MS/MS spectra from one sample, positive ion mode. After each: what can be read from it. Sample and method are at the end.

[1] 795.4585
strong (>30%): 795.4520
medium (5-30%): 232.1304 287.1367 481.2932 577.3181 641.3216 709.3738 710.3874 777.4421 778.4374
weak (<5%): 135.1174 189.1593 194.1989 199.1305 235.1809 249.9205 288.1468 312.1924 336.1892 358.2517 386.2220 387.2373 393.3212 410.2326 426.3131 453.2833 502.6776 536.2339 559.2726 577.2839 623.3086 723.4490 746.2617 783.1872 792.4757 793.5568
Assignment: Precursor loses H2O to 777.4421. Low-mass fragments fit 135.1174 C10H15+. RT 9.9 min.

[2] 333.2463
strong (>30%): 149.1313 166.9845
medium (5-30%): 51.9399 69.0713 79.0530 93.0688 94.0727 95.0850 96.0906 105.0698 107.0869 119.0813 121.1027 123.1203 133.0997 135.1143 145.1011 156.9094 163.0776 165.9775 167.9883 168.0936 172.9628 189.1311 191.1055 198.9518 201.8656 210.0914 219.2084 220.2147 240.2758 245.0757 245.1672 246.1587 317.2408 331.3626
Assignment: Best ion formula, uncertain: C21H33O3+. RT 10.0 min.

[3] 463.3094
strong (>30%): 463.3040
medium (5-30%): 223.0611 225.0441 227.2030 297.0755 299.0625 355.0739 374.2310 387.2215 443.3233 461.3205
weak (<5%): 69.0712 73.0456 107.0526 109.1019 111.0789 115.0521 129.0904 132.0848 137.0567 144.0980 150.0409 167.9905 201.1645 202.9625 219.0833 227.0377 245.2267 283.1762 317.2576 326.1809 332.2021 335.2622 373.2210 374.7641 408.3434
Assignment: Low-mass fragments fit 109.1019 C8H13+. RT 10.0 min.

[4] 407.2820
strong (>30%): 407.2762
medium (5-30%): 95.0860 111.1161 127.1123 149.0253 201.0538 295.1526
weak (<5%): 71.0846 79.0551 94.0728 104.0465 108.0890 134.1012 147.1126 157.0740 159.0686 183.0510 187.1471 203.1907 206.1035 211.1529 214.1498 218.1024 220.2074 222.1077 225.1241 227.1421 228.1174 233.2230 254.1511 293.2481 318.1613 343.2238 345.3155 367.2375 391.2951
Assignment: Best ion formula, uncertain: C24H39O5+. RT 10.0 min.

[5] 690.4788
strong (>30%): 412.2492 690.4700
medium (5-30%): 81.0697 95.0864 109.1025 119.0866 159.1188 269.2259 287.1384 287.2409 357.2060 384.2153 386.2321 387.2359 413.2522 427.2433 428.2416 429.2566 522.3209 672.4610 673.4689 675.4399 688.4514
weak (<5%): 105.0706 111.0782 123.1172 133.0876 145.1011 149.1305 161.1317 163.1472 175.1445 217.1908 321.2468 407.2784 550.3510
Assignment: Precursor loses H2O to 672.4610. Low-mass fragments fit 163.1472 C12H19+, 161.1317 C12H17+, 145.1011 C11H13+, 123.1172 C9H15+, 105.0706 C8H9+, 95.0864 C7H11+, 81.0697 C6H9+. RT 10.1 min.

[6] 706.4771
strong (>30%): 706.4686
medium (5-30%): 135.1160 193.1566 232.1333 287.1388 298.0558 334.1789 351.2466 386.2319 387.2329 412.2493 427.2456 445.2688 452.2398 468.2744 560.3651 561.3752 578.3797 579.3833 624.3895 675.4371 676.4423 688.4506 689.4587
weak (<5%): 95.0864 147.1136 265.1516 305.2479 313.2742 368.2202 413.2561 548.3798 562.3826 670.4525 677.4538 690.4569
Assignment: Low-mass fragments fit 135.1160 C10H15+, 95.0864 C7H11+. RT 10.2 min.

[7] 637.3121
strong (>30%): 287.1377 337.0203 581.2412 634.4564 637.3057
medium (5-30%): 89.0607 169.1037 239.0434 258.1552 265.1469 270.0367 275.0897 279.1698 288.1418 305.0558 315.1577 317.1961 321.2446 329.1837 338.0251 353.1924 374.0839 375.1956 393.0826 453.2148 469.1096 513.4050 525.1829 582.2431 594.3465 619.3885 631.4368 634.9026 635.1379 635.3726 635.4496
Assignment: Precursor loses C4H8 to 581.2412. RT 10.2 min.

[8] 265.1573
strong (>30%): 94.0647 [C6H8N+] 139.0756 [C8H11O2+] 172.0967 [C8H14NO3+ (loss of C6H7N)] 232.1337 233.1356
medium (5-30%): 55.0535 [C4H7+] 83.0853 [C6H11+] 91.0537 [C7H7+] 92.0496 [C6H6N+] 93.0702 [C7H9+] 95.0494 [C6H7O+] 95.0688 105.0448 [C6H5N2+] 111.0801 [C7H11O+] 120.0438 [C7H6NO+] 121.0648 [C8H9O+] 144.1029 154.0853 [C8H12NO2+] 157.0854 [C8H13O3+] 204.1376 [C13H18NO+ (loss of CH3NO2)]
weak (<5%): 55.0173 67.0554 79.0542 81.0700 84.0876 93.0530 95.0861 98.0967 104.0511 108.0781 109.0620 126.0911 140.0797 173.0999 186.1322 214.1211
Assignment: Composition C14H21N2O3+; not identified further. Class: Benzene and substituted derivatives. RT 10.2 min.

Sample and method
Instrument: Xevo G2 Q-Tof
Sample: treatment: SAHA (HDAC inhibitor); run type: medium control
Study: Stachybotrys at
